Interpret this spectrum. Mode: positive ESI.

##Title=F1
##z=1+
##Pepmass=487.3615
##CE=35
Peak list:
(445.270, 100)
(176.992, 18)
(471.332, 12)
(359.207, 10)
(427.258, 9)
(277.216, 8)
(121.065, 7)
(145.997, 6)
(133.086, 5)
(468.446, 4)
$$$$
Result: Fragments with one fitting formula: 121.065 C8H9O+. Observed at 187 s.

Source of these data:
Source: Homo sapiens
Mass spectrometer: Obitrap ID-X Tribrid
Study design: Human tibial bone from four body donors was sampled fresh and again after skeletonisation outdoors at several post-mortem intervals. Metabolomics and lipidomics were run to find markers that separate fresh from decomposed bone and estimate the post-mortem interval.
Sample: time: 2-10 days (fresh, pre-placement); material: tibial bone; method: reversed-phase C18, positive ESI, lipidomics; clinical group: deceased body donor; decomposition stage: Fresh
Project: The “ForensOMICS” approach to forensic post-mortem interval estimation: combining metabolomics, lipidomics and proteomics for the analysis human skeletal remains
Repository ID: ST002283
